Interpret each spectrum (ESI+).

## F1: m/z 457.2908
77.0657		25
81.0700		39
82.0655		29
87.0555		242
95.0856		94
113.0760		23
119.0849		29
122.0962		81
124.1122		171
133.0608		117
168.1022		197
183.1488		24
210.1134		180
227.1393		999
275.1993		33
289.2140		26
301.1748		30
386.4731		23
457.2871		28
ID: Low-mass fragments fit 124.1122 C8H14N+, 95.0856 C7H11+, 87.0555 C3H7N2O+. Ranked ion formulas (unconfirmed): C23H41N2O7+, score 0.65. If right, neutral C23H40N2O7, [M+H]+. Eluted at 3.5 min.

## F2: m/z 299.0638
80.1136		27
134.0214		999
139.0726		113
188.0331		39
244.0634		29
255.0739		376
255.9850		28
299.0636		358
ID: Losses from the precursor: CO2 to 255.0739. Ranked ion formulas (unconfirmed): C13H12N2NaO5+, score 0.08. Eluted at 3.5 min.

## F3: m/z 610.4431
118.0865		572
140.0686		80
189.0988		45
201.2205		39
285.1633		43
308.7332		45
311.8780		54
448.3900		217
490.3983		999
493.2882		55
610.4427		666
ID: Losses from the precursor: C6H10O5 to 448.3900. Low-mass fragments fit 118.0865 C5H12NO2+. Ranked ion formulas (unconfirmed): C33H60N3O7+, score 0.24. Eluted at 3.5 min.

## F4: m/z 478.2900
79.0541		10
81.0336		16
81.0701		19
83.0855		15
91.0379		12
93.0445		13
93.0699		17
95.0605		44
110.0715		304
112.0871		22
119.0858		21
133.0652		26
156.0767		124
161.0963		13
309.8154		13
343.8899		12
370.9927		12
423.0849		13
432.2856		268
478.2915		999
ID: Losses from the precursor: CH2O2 to 432.2856. Tentative composition C25H40N3O6+. This scan alone may not settle the call. Eluted at 3.5 min.

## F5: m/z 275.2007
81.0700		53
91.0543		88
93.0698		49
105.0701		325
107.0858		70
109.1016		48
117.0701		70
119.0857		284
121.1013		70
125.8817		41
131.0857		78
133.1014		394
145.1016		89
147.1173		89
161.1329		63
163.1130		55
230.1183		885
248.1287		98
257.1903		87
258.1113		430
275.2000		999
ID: Composition C18H27O2+; not identified further. Eluted at 3.6 min.

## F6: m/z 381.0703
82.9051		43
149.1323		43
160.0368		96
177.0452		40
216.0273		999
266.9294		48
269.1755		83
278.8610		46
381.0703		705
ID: Ranked ion formulas (unconfirmed): C12H18N2O10P+, score 0.30. Eluted at 3.6 min.

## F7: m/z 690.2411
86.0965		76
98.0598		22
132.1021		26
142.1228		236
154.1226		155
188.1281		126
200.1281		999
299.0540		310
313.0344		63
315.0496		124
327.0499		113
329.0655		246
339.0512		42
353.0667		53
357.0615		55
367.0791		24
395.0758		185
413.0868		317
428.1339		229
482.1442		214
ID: Low-mass fragments fit 154.1226 C9H16NO+, 142.1228 C8H16NO+, 86.0965 C5H12N+. Ranked ion formulas (unconfirmed): C33H40NO15+, score 0.20. Eluted at 3.6 min.

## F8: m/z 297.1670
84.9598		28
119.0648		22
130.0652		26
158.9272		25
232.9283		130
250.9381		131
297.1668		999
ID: Reads as inorganic or metal-containing ion. Eluted at 3.6 min.

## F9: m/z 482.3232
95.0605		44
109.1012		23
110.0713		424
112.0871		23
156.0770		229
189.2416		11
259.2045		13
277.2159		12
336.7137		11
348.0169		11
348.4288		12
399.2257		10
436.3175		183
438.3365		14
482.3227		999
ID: Losses from the precursor: CH2O2 to 436.3175. Ion C25H44N3O6+, likely [M+H]+ of C25H43N3O6; structure open. Eluted at 3.6 min.

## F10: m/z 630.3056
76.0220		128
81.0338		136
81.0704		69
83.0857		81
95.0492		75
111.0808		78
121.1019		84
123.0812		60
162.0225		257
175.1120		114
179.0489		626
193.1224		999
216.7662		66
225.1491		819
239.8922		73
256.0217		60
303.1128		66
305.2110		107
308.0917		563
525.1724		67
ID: Tentative composition C29H48N3O10S+. Eluted at 3.6 min.

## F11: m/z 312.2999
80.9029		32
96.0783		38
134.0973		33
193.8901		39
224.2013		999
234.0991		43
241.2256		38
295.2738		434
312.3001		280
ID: Losses from the precursor: NH3 to 295.2738. Tentative composition C18H38N3O+. Eluted at 3.7 min.

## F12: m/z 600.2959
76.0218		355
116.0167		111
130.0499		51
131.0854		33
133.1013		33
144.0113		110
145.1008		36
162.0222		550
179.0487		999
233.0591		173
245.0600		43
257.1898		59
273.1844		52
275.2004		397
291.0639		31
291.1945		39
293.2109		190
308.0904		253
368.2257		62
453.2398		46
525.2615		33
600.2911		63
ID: Tentative composition C28H46N3O9S+. Eluted at 3.7 min.

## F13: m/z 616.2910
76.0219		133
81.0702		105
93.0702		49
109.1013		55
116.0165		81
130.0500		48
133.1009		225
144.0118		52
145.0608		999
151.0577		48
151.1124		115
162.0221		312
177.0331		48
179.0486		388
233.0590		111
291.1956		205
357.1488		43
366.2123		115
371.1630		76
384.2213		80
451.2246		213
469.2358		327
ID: Ion C28H46N3O10S+, likely [M+H]+ of C28H45N3O10S; structure open. This scan alone may not settle the call. Eluted at 3.7 min.

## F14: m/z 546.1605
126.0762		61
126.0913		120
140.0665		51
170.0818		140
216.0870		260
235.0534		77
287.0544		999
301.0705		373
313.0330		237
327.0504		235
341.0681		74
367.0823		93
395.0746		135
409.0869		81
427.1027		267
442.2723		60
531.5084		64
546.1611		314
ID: Low-mass fragments fit 170.0818 C8H12NO3+, 126.0913 C7H12NO+. Eluted at 3.7 min.

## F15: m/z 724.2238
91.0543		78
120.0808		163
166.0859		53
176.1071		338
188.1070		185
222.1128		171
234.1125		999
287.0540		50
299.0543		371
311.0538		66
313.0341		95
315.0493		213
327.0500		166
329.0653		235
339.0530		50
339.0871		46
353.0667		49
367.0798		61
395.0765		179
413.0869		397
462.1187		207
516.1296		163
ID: Low-mass fragments fit 120.0808 C8H10N+, 91.0543 C7H7+. Often a marker: 120.0808 (phenylalanine immonium); isomers are possible. Ranked ion formulas (unconfirmed): C36H38NO15+, score 0.46. Eluted at 3.7 min.

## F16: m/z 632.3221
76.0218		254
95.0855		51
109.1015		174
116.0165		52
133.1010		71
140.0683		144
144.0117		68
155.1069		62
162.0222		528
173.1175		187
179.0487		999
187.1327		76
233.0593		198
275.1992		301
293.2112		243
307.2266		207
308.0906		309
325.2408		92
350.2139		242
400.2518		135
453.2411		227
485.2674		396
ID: Ion C29H50N3O10S+, likely [M+H]+ of C29H49N3O10S; structure open. Eluted at 3.8 min.

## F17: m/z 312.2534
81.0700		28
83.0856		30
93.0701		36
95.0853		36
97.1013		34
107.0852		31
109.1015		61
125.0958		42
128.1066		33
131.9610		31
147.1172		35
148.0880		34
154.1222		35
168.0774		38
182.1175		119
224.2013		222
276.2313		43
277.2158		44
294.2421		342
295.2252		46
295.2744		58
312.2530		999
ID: Losses from the precursor: H2O to 294.2421, H2O + NH3 to 277.2158, 2 H2O to 276.2313. Composition C18H34NO3+; not identified further. This scan alone may not settle the call. Eluted at 3.8 min.

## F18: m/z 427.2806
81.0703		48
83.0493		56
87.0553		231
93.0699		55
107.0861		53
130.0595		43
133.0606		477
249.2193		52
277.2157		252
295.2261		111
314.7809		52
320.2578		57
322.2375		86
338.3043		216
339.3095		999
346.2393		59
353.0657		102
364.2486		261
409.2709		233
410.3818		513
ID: Losses from the precursor: H2O to 409.2709. Low-mass fragments fit 93.0699 C7H9+, 87.0553 C3H7N2O+, 83.0493 C5H7O+. Eluted at 3.8 min.

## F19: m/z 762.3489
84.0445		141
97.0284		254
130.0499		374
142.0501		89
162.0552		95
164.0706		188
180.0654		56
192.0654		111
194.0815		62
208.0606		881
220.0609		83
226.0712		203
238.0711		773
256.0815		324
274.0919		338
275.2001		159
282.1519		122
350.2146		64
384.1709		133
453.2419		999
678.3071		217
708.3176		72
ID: Low-mass fragments fit 130.0499 C5H8NO3+, 97.0284 C5H5O2+, 84.0445 C4H6NO+. Eluted at 3.8 min.

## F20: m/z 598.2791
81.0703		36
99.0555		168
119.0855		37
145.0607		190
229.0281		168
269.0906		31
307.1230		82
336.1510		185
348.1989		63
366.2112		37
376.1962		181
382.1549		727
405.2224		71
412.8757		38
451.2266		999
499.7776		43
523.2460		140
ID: Losses from the precursor: C2H5NO2 to 523.2460. Tentative composition C28H44N3O9S+. Another ion of the same compound would help confirm this. Eluted at 3.8 min.

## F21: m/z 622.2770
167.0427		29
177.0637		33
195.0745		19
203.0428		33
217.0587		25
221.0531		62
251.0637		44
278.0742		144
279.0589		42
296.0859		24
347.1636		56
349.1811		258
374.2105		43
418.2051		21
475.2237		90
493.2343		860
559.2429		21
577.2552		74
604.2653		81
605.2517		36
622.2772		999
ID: Losses from the precursor: C5H7NO3 to 493.2343. Ion C28H45N3NaO9S+, likely [M+Na]+ of C28H45N3O9S; structure open. Likely class: Carboxylic acids and derivatives. Eluted at 3.9 min.

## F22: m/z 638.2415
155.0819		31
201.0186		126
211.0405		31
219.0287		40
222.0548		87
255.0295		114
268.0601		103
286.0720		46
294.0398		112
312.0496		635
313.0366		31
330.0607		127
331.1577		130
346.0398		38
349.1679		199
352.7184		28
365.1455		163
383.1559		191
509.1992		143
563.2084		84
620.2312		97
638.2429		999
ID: Losses from the precursor: H2O to 620.2312, C2H5NO2 to 563.2084, C5H7NO3 to 509.1992. Ranked ion formulas (unconfirmed): C31H38F2NO11+, score 0.70; C25H40N3O16+, score 0.30. If right, neutral C31H37F2NO11, [M+H]+. Eluted at 3.9 min.

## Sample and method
Source: Zea mays
Instrument: Q-Exactive
Preparation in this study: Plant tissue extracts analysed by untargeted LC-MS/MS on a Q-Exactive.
Sample metadata: time: time point T4; treatment: uninoculated control; material: sprout
Dataset: Corn Time Laps II
Accession: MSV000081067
